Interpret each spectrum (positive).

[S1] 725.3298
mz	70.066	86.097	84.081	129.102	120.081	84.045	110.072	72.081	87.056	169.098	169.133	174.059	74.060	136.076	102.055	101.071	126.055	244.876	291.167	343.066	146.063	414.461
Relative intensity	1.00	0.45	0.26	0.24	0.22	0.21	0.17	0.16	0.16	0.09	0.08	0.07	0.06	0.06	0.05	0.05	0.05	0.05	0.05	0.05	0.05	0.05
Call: Likely formula C31H48N8O10S ([M+H]+, ion C31H49N8O10S+). Class: Polypeptides. This scan alone may not settle the call. Retention 163 s.
Candidates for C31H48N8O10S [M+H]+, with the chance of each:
CSCCC(NC(C)=O)C(=O)NC(CC(N)=O)C(=O)NC(Cc1ccccc1)C(=O)NC(CO)C(=O)NCC(=O)NC(CCCCN)C(=O)O (in silico) (0.16)
other (0.84)
Peak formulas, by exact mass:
m/z 70.066 C4H8N+
m/z 72.081 C4H10N+
m/z 74.060 C3H8NO+
m/z 84.045 C4H6NO+
m/z 84.081 C5H10N+
m/z 86.097 C5H12N+
m/z 87.056 C3H7N2O+
m/z 101.071 C4H9N2O+
m/z 102.055 C4H8NO2+
m/z 110.072 C5H8N3+
m/z 120.081 C8H10N+
m/z 126.055 C6H8NO2+
m/z 129.102 C6H13N2O+
m/z 136.076 C8H10NO+
m/z 169.133 C9H17N2O+
m/z 174.059 C7H12NO2S+
m/z 291.167 C11H23N4O5+

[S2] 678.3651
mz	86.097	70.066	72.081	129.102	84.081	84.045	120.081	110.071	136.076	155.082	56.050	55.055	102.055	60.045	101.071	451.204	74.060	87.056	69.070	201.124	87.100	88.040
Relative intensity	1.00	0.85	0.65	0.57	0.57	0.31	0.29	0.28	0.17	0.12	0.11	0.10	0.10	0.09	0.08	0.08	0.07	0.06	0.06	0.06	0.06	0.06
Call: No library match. Formula: undetermined. Small ions: 155.082 C7H11N2O2+, 136.076 C8H10NO+, 129.102 C6H13N2O+, 120.081 C8H10N+, 110.071 C5H8N3+, 102.055 C4H8NO2+, 101.071 C4H9N2O+, 88.040 C3H6NO2+, 87.056 C3H7N2O+, 86.097 C5H12N+, 84.081 C5H10N+, 84.045 C4H6NO+, 74.060 C3H8NO+, 72.081 C4H10N+, 70.066 C4H8N+, 69.070 C5H9+, 60.045 C2H6NO+, 56.050 C3H6N+, 55.055 C4H7+. Retention 214 s.

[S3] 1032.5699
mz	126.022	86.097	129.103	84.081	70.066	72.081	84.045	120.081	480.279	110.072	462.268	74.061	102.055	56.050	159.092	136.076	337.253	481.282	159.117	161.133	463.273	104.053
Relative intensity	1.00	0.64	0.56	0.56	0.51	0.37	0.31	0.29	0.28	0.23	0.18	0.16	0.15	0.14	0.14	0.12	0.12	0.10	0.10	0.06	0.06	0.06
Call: Tentative composition C54H86N3O12S2+. Another ion of the same compound would help confirm this. Retention 235 s.
Peak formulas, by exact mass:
m/z 56.050 C3H6N+
m/z 70.066 C4H8N+
m/z 72.081 C4H10N+
m/z 74.061 C3H8NO+
m/z 84.045 C4H6NO+
m/z 84.081 C5H10N+
m/z 86.097 C5H12N+
m/z 102.055 C4H8NO2+
m/z 104.053 C4H10NS+
m/z 110.072 C5H8N3+
m/z 120.081 C8H10N+
m/z 126.022 C2H8NO3S+
m/z 129.103 C6H13N2O+
m/z 136.076 C8H10NO+
m/z 159.092 C10H11N2+
m/z 159.117 C12H15+
m/z 161.133 C12H17+
m/z 480.279 C26H42NO5S+

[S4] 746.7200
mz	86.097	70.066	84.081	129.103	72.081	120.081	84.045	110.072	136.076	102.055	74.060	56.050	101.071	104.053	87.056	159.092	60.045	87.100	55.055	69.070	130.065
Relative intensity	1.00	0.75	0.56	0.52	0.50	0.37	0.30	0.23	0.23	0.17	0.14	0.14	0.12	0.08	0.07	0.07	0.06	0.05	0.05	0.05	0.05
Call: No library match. Formula candidates: C52H92NO+ (68% of fragment height). Small ions: 159.092 C10H11N2+, 136.076 C8H10NO+, 130.065 C9H8N+, 129.103 C6H13N2O+, 120.081 C8H10N+, 110.072 C5H8N3+, 102.055 C4H8NO2+, 101.071 C4H9N2O+, 87.056 C3H7N2O+, 86.097 C5H12N+, 84.081 C5H10N+, 84.045 C4H6NO+, 74.060 C3H8NO+, 72.081 C4H10N+, 70.066 C4H8N+, 69.070 C5H9+, 60.045 C2H6NO+, 56.050 C3H6N+, 55.055 C4H7+. Retention 237 s.

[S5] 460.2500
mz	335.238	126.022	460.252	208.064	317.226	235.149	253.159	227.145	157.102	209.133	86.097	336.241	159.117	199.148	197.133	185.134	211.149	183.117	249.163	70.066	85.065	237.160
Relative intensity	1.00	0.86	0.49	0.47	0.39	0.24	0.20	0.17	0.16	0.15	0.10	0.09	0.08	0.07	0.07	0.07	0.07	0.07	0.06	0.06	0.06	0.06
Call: Tentative composition C26H38NO4S+. Retention 243 s.
Candidates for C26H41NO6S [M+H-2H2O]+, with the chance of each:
CC(CCC(=O)NCCS(=O)(=O)O)C1CCC2C3C(=O)CC4CC(O)CCC4(C)C3C=CC12C (in silico) (0.12)
other (0.88)
Peak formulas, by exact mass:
m/z 70.066 C4H8N+
m/z 85.065 C5H9O+
m/z 86.097 C5H12N+
m/z 126.022 C2H8NO3S+
m/z 157.102 C12H13+
m/z 159.117 C12H15+
m/z 183.117 C14H15+
m/z 185.134 C14H17+
m/z 197.133 C15H17+
m/z 199.148 C15H19+
m/z 208.064 C7H14NO4S+
m/z 209.133 C16H17+
m/z 211.149 C16H19+
m/z 227.145 C16H19O+
m/z 235.149 C18H19+
m/z 253.159 C18H21O+
m/z 317.226 C24H29+
m/z 335.238 C24H31O+
m/z 460.252 C26H38NO4S+ (precursor)

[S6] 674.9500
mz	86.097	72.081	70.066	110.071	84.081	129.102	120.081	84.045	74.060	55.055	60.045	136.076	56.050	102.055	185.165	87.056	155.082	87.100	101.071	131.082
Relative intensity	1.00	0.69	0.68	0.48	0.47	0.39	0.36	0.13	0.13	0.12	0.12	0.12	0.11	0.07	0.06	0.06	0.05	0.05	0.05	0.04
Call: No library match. Formula: undetermined. Small ions: 155.082 C7H11N2O2+, 136.076 C8H10NO+, 129.102 C6H13N2O+, 120.081 C8H10N+, 110.071 C5H8N3+, 102.055 C4H8NO2+, 87.056 C3H7N2O+, 86.097 C5H12N+, 84.081 C5H10N+, 84.045 C4H6NO+, 74.060 C3H8NO+, 72.081 C4H10N+, 70.066 C4H8N+, 60.045 C2H6NO+, 56.050 C3H6N+, 55.055 C4H7+. Retention 265 s.

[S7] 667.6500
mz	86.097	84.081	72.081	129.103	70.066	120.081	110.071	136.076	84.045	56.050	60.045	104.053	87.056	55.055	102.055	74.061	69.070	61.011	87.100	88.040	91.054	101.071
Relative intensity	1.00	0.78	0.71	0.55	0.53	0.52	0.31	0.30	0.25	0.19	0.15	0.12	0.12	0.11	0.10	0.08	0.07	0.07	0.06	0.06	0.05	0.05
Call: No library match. Formula candidates: C45H83N2O+ (80% of fragment height). Small ions: 136.076 C8H10NO+, 129.103 C6H13N2O+, 120.081 C8H10N+, 110.071 C5H8N3+, 102.055 C4H8NO2+, 101.071 C4H9N2O+, 91.054 C7H7+, 88.040 C3H6NO2+, 87.056 C3H7N2O+, 86.097 C5H12N+, 84.081 C5H10N+, 84.045 C4H6NO+, 74.061 C3H8NO+, 72.081 C4H10N+, 70.066 C4H8N+, 69.070 C5H9+, 60.045 C2H6NO+, 56.050 C3H6N+, 55.055 C4H7+. Retention 273 s.

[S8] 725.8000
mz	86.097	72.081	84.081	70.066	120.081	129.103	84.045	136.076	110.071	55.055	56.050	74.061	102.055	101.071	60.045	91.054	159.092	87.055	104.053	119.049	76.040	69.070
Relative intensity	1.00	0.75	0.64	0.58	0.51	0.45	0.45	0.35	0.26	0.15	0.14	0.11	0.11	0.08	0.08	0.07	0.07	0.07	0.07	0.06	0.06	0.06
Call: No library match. Formula: undetermined. Small ions: 159.092 C10H11N2+, 136.076 C8H10NO+, 129.103 C6H13N2O+, 120.081 C8H10N+, 110.071 C5H8N3+, 102.055 C4H8NO2+, 101.071 C4H9N2O+, 91.054 C7H7+, 87.055 C3H7N2O+, 86.097 C5H12N+, 84.081 C5H10N+, 84.045 C4H6NO+, 76.040 C2H6NO2+, 74.061 C3H8NO+, 72.081 C4H10N+, 70.066 C4H8N+, 69.070 C5H9+, 60.045 C2H6NO+, 56.050 C3H6N+, 55.055 C4H7+. Retention 283 s.

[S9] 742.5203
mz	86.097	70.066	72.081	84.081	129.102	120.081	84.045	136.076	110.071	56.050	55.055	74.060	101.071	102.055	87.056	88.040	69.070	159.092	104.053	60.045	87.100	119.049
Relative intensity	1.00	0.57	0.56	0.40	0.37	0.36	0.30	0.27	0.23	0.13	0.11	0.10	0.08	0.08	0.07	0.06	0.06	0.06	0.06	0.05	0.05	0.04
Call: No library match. Formula: undetermined. Small ions: 159.092 C10H11N2+, 136.076 C8H10NO+, 129.102 C6H13N2O+, 120.081 C8H10N+, 110.071 C5H8N3+, 102.055 C4H8NO2+, 101.071 C4H9N2O+, 88.040 C3H6NO2+, 87.056 C3H7N2O+, 86.097 C5H12N+, 84.081 C5H10N+, 84.045 C4H6NO+, 74.060 C3H8NO+, 72.081 C4H10N+, 70.066 C4H8N+, 69.070 C5H9+, 60.045 C2H6NO+, 56.050 C3H6N+, 55.055 C4H7+. Retention 289 s.

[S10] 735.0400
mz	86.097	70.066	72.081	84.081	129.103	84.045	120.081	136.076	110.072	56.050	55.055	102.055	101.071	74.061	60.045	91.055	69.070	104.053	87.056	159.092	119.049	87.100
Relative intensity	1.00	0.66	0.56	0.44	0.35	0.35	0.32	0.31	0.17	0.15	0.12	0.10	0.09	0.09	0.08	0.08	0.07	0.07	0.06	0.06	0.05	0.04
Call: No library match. Formula: undetermined. Small ions: 159.092 C10H11N2+, 136.076 C8H10NO+, 129.103 C6H13N2O+, 120.081 C8H10N+, 110.072 C5H8N3+, 102.055 C4H8NO2+, 101.071 C4H9N2O+, 91.055 C7H7+, 87.056 C3H7N2O+, 86.097 C5H12N+, 84.081 C5H10N+, 84.045 C4H6NO+, 74.061 C3H8NO+, 72.081 C4H10N+, 70.066 C4H8N+, 69.070 C5H9+, 60.045 C2H6NO+, 56.050 C3H6N+, 55.055 C4H7+. Retention 290 s.

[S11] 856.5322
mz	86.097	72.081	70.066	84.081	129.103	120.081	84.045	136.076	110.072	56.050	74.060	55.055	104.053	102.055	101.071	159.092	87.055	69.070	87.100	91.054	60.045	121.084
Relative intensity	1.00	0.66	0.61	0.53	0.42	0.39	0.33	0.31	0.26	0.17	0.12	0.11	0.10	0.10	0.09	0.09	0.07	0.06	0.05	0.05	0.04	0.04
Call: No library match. Formula: undetermined. Small ions: 159.092 C10H11N2+, 136.076 C8H10NO+, 129.103 C6H13N2O+, 120.081 C8H10N+, 110.072 C5H8N3+, 102.055 C4H8NO2+, 101.071 C4H9N2O+, 87.055 C3H7N2O+, 86.097 C5H12N+, 84.081 C5H10N+, 84.045 C4H6NO+, 74.060 C3H8NO+, 72.081 C4H10N+, 70.066 C4H8N+, 69.070 C5H9+, 56.050 C3H6N+, 55.055 C4H7+. Retention 299 s.

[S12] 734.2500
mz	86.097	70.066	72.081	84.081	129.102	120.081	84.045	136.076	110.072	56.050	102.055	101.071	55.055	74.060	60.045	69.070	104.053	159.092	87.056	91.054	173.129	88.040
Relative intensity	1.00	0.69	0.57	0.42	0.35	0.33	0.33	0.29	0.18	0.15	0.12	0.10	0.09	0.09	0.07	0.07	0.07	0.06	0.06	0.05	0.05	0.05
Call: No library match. Formula: undetermined. Small ions: 159.092 C10H11N2+, 136.076 C8H10NO+, 129.102 C6H13N2O+, 120.081 C8H10N+, 110.072 C5H8N3+, 102.055 C4H8NO2+, 101.071 C4H9N2O+, 87.056 C3H7N2O+, 86.097 C5H12N+, 84.081 C5H10N+, 84.045 C4H6NO+, 74.060 C3H8NO+, 72.081 C4H10N+, 70.066 C4H8N+, 69.070 C5H9+, 60.045 C2H6NO+, 56.050 C3H6N+, 55.055 C4H7+. Retention 302 s.

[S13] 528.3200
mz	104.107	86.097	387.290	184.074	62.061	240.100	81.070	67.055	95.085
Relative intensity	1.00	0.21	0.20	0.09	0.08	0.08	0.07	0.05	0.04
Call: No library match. Formula: undetermined. Small ions: 104.107 C5H14NO+, 86.097 C5H12N+, 81.070 C6H9+, 62.061 C2H8NO+. Retention 378 s.

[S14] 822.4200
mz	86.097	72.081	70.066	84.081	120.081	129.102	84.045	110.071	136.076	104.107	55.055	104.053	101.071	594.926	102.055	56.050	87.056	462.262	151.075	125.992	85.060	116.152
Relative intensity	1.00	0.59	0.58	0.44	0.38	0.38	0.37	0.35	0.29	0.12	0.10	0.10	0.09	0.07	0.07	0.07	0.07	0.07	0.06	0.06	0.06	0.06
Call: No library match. Formula: undetermined. Small ions: 136.076 C8H10NO+, 129.102 C6H13N2O+, 120.081 C8H10N+, 110.071 C5H8N3+, 104.107 C5H14NO+, 102.055 C4H8NO2+, 101.071 C4H9N2O+, 87.056 C3H7N2O+, 86.097 C5H12N+, 84.081 C5H10N+, 84.045 C4H6NO+, 72.081 C4H10N+, 70.066 C4H8N+, 56.050 C3H6N+, 55.055 C4H7+. Retention 394 s.

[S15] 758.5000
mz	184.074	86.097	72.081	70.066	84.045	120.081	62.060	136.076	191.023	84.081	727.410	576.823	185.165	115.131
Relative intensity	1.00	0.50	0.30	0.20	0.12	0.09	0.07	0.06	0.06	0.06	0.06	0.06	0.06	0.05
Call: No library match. Formula candidates: C47H68NO7+ (78% of fragment height). Small ions: 136.076 C8H10NO+, 120.081 C8H10N+, 86.097 C5H12N+, 84.081 C5H10N+, 84.045 C4H6NO+, 72.081 C4H10N+, 70.066 C4H8N+, 62.060 C2H8NO+. Retention 407 s.

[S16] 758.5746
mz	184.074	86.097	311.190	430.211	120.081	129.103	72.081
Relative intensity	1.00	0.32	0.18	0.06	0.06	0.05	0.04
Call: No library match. Formula: undetermined. Small ions: 120.081 C8H10N+, 86.097 C5H12N+. Retention 424 s.

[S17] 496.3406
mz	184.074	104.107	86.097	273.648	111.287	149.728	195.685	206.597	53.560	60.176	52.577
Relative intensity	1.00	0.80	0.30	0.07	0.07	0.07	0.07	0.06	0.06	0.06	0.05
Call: Composition C24H51NO7P+; not identified further. Class: Glycerophospholipids. Retention 516 s.
Peak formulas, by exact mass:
m/z 86.097 C5H12N+
m/z 104.107 C5H14NO+
m/z 184.074 C5H15NO4P+

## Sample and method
Species: Mus musculus
Acquired on: Q Exactive
This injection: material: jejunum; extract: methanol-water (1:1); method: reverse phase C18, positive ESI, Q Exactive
Title: ABX 3D Mouse Plates 1-16
